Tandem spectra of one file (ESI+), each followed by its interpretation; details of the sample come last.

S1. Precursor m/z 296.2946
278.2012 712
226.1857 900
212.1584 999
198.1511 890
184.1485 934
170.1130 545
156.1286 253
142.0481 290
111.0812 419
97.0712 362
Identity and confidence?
Composition C19H38NO+; not identified further. This scan alone may not settle the call. Some main peaks are unassigned, so the spectrum may be mixed. Eluted at 18.3 min.

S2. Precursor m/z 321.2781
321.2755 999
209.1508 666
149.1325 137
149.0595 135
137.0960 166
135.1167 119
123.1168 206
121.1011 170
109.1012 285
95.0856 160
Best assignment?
By mass alone: 123.1168 C9H15+, 121.1011 C9H13+, 109.1012 C8H13+. No formula scored well. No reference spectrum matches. Eluted at 18.3 min.

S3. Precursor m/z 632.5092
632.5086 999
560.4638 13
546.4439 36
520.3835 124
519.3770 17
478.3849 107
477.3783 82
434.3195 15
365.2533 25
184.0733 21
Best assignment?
Tentative formulas, best first: C35H70NO8+ 0.67. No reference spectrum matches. Eluted at 18.4 min.

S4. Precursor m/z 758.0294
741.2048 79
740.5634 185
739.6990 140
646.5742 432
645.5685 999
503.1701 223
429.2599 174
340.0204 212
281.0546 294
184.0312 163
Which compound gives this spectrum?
Likely siloxane background ion. This scan alone may not settle the call. Confidence 0.93. Eluted at 18.4 min.

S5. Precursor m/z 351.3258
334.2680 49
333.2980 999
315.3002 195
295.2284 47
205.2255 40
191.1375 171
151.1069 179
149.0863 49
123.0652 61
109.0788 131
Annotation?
Tentative composition C23H43O2+. This scan alone may not settle the call. Some main peaks are unassigned, so the spectrum may be mixed. Eluted at 18.5 min.

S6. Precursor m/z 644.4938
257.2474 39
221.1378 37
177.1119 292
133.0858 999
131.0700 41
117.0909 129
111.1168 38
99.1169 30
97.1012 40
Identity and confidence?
[M+NH4]+ of C32H66O11; a weak lead is CCCCCCCCCCCCOCCOCCOCCOCCOCCOCCOCCOCCOCCOCCO or something close to it. Confidence 0.70. Eluted at 18.5 min.
Ranked candidates for C32H66O11 [M+NH4]+: CCCCCCCCCCCCOCCOCCOCCOCCOCCOCCOCCOCCOCCOCCO 70%; not listed 30%

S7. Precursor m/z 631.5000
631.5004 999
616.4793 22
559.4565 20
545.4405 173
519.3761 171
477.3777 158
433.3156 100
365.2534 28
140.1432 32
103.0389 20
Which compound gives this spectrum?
By mass alone: 140.1432 C9H18N+, 103.0389 C4H7O3+. Tentative formulas, best first: C33H67N4O7+ 0.10. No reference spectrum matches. Eluted at 18.5 min.

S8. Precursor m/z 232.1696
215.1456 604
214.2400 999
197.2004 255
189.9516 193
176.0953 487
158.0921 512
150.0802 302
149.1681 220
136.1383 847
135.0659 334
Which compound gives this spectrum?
Tentative composition C15H22NO+. Some main peaks are unassigned, so the spectrum may be mixed. Eluted at 18.5 min.

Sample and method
Organism: Homo sapiens
Instrument: LTQ Orbitrap Velos
Material: primary human airway epithelial cells
Time: 36 h
Treatment: mock infection
Method: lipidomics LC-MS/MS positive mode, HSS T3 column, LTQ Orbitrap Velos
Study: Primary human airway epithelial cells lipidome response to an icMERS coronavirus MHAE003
